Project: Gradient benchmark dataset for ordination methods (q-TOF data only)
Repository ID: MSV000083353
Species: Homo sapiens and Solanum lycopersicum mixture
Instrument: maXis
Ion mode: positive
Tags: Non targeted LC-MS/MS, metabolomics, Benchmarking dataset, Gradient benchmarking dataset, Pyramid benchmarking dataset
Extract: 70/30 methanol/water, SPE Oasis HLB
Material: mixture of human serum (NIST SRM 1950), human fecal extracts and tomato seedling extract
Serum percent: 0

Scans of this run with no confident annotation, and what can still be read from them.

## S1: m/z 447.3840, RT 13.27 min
strong (>30%): 165.091 [C10H13O2+]
medium (5-30%): 137.094 164.084 [C10H12O2+•] 166.095 205.121 [C13H17O2+] 428.365
Identity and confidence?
[M+H]+ of C29H50O3; a weak lead is Cc1c(C)c2c(c(C)c1O)CCC(C)(CCCC(C)CC(O)CC(C)CCCC(C)C)O2 or something close to it. Likely class: Prenol lipids. (p = 0.52).
Structure candidates for C29H50O3 [M+H]+, most likely first: 13-hydroxy-alpha-tocopherol, Cc1c(C)c2c(c(C)c1O)CCC(C)(CCCC(C)CCCC(C)CCCC(C)CO)O2, p=0.30 | Cc1c(C)c2c(c(C)c1O)CCC(C)(CCCC(C)CC(O)CC(C)CCCC(C)C)O2, p=0.11 | Cc1c(C)c2c(c(C)c1O)CCC(C)(CCCC(C)CCCC(C)CCCC(C)(C)O)O2, p=0.06 | Tocopherylquinone, CC1=C(C)C(=O)C(CCC(C)(O)CCCC(C)CCCC(C)CCCC(C)C)=C(C)C1=O, p=0.03 | not listed, p=0.50

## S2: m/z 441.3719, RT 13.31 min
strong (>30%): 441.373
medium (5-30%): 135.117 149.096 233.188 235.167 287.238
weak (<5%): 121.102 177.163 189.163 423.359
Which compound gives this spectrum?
Composition C30H49O2+; not identified further. This scan alone may not settle the call.

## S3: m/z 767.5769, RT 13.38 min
strong (>30%): 357.278 [C24H37O2+]
medium (5-30%): 184.074 309.255 339.268 [C24H35O+] 355.263 [C24H35O2+] 358.283 359.284 373.271 374.276 391.278
Which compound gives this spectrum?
[M+H]+ of C48H78O7; probably CC(CCC(=O)O)C1CCC2C3C(O)CC4CC(OC(=O)CCC(C)C5CCC6C7CCC8CC(O)CCC8(C)C7CC(O)C56C)CCC4(C)C3CCC12C or a near isomer. Likely class: Steroids and steroid derivatives. This scan alone may not settle the call. (p = 0.88).
Structure candidates for C48H78O7 [M+H]+, most likely first: CC(CCC(=O)OC1CCC2(C)C(C1)CC(O)C1C2CCC2(C)C(C(C)CCC(=O)O)CCC12)C1CCC2C3C(O)CC4CC(O)CCC4(C)C3CCC12C, p=0.11 | CC(CCC(=O)O)C1CCC2C3C(O)CC4CC(OC(=O)CCC(C)C5CCC6C7CCC8CC(O)CCC8(C)C7CC(O)C56C)CCC4(C)C3CCC12C, p=0.03 | CC(CCC(=O)OC1CCC2(C)C(CCC3C2CC(O)C2(C)C(C(C)CCC(=O)O)CCC32)C1)C1CCC2C3CCC4CC(O)CCC4(C)C3CC(O)C12C, p=0.03 | CC(CCC(=O)OC1CCC2(C)C(CCC3C2CC(O)C2(C)C(C(C)CCC(=O)O)CCC32)C1)C1CCC2C3C(O)CC4CC(O)CCC4(C)C3CCC12C, p=0.03 | not listed, p=0.80

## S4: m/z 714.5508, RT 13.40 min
strong (>30%): 262.252 [C18H32N+]
medium (5-30%): 250.252 [C17H32N+] 263.256 272.257 [C16H34NO2+] 280.263 [C18H34NO+] 516.478 [C34H62NO2+ (C6H14O7 lost)] 534.490
weak (<5%): 245.227 [C18H29+] 518.489
What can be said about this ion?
Ion C40H76NO9+, likely [M+H]+ of C40H75NO9; structure open. Likely class: Sphingolipids. (p = 0.99)

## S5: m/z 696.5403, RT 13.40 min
strong (>30%): 262.252 [C18H32N+]
medium (5-30%): 250.262 263.258 272.259 [C16H34NO2+] 280.265 516.478 [C34H62NO2+ (C6H12O6 lost)] 522.494 552.542 622.044 696.540 [C40H74NO8+ (precursor)]
Best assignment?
Composition C40H74NO8+; not identified further. Likely class: Sphingolipids. (p = 0.99)

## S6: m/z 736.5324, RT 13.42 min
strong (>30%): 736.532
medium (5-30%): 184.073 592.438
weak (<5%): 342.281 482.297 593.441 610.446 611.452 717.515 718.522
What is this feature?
Precursor loses H2O to 718.522.

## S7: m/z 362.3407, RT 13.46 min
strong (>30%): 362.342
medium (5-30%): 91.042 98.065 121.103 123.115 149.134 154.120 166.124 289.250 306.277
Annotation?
Ion formula probably C24H44NO+.

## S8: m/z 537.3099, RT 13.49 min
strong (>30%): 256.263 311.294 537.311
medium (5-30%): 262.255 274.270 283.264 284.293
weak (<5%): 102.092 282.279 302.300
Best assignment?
Ion formula probably C31H47NaO4P+. This ion alone may not settle the call.

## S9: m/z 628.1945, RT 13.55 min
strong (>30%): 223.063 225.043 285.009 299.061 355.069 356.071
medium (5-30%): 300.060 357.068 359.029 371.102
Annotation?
Reads as siloxane background ion. (p = 0.95)

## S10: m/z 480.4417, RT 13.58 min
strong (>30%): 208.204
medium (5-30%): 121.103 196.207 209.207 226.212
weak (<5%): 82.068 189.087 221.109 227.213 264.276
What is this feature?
Ion formula probably C30H58NO3+. This scan alone may not settle the call.

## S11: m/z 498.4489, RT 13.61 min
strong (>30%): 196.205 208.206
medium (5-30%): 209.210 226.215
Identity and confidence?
Formula candidates: C30H60NO4+ (score 0.42, explains 49%).

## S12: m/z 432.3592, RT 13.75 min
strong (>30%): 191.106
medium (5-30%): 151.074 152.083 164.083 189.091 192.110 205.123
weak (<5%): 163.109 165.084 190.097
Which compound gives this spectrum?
Formula candidates: C24H51NO3P+ (score 0.15, explains 59%).

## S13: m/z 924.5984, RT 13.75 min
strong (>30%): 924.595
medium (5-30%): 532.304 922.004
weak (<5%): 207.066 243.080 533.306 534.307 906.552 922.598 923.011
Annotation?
Ion formula probably C50H87NO12P+. This scan alone may not settle the call.

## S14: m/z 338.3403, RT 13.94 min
strong (>30%): 95.086 [C7H11+] 97.101 [C7H13+] 100.077 107.086 [C8H11+] 109.102 114.091 [C6H12NO+] 121.100 135.117 [C10H15+] 149.130 338.342 [C22H44NO+ (precursor)]
Identity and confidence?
Ion C22H44NO+, likely [M+H]+ of C22H43NO; structure open. (p = 0.96)

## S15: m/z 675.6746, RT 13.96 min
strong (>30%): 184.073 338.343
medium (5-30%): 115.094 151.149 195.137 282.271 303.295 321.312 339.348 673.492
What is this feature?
The ion at 338.343 would be the monomer if this is a proton-bound dimer.
